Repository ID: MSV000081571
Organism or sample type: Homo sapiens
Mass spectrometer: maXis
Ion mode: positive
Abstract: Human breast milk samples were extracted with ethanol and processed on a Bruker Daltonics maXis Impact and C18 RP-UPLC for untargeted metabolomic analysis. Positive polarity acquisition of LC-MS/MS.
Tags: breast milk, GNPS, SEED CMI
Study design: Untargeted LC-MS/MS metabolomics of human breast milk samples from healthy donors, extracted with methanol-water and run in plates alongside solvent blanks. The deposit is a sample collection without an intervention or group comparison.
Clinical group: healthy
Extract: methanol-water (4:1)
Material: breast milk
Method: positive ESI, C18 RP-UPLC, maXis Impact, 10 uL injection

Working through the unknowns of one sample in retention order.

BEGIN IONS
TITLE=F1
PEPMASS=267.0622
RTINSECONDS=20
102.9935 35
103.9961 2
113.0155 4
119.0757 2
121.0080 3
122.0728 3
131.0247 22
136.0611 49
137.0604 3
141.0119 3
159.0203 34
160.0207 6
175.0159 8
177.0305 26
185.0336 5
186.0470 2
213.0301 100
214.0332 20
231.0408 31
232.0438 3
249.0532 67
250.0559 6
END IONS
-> Precursor loses 2 H2O to 231.0408, 3 H2O to 213.0301.

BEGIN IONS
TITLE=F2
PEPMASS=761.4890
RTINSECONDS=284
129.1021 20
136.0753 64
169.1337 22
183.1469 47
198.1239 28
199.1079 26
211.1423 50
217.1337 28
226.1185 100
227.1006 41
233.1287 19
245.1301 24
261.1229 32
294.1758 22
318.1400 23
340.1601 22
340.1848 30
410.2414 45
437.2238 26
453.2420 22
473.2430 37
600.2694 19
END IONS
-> By mass alone: 169.1337 C9H17N2O+.

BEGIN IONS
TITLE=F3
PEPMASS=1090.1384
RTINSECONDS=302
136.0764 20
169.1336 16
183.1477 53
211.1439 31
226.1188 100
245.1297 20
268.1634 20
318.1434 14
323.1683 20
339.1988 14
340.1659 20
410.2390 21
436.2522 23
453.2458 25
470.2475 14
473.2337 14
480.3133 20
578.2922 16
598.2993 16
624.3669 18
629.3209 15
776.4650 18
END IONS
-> By mass alone: 169.1336 C9H17N2O+, 136.0764 C8H10NO+. Possible markers: 136.0764 (tyrosine immonium).

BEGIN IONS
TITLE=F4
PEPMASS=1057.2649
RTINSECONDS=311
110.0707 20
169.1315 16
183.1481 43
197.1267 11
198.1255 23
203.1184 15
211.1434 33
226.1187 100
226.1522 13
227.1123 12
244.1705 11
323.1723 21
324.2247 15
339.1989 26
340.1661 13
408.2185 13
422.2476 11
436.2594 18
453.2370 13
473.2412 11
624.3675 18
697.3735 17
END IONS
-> By mass alone: 110.0707 C5H8N3+. Possible markers: 110.0707 (histidine immonium).
